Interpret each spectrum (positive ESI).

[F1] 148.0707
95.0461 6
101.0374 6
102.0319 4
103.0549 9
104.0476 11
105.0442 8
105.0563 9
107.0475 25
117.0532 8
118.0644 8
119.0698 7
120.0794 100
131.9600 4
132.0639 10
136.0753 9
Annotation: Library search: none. Formula: undetermined. Fragments with one fitting formula: 117.0532 C5H9O3+. Elutes at 97 s.

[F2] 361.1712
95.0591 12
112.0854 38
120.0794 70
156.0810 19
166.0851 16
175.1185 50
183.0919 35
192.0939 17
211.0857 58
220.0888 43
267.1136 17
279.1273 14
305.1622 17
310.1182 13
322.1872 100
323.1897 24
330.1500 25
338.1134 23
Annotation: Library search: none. Formula: undetermined. Elutes at 210 s.

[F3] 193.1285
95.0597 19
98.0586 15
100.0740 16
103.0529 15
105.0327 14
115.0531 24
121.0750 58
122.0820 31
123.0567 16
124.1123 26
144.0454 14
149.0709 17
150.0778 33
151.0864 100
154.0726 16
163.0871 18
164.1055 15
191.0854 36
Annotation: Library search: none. Formula: undetermined. Elutes at 223 s.

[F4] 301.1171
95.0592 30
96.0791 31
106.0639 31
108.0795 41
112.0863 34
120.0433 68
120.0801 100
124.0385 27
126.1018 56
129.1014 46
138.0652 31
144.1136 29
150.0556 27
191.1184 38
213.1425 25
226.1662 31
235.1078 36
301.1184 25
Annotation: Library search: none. Ranked ion formulas (unconfirmed): C16H17N2O4+ 0.64. The first would be C16H16N2O4 as [M+H]+. Assuming C16H17N2O4+: fragment formulas: 235.1078 C12H15N2O3+, 150.0556 C8H8NO2+, 124.0385 C6H6NO2+, 120.0801 C8H10N+, 120.0433 C7H6NO+, 108.0795 C7H10N+, 106.0639 C7H8N+, 96.0791 C6H10N+, 95.0592 C5H7N2+. Elutes at 225 s.

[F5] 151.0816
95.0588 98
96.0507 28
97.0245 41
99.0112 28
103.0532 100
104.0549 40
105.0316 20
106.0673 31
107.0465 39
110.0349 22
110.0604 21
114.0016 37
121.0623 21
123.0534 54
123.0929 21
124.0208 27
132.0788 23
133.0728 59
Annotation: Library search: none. Formula: undetermined. Elutes at 225 s.

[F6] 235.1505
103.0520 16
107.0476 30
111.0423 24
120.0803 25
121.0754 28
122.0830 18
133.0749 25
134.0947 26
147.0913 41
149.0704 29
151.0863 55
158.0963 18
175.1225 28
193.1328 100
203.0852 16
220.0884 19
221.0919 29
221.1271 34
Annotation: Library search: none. Formula: undetermined. Elutes at 226 s.

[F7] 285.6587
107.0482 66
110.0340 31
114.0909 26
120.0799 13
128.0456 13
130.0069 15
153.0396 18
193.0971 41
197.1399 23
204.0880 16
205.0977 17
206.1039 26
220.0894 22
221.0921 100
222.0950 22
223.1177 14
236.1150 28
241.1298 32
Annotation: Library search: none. Formula: undetermined. Elutes at 239 s.

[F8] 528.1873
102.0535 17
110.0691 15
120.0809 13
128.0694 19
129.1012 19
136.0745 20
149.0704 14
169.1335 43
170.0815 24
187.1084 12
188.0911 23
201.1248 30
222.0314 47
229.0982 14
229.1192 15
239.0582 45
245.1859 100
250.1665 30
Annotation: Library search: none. Formula: undetermined. Fragments with one fitting formula: 102.0535 C4H8NO2+. Elutes at 243 s.

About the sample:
Source: Photorhabdus or Xenorhabdus
Instrument: impact
Preparation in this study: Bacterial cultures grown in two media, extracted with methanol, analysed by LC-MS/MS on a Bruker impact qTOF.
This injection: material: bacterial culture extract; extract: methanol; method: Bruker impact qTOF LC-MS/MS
Data set: PhotoXeno Thai screen
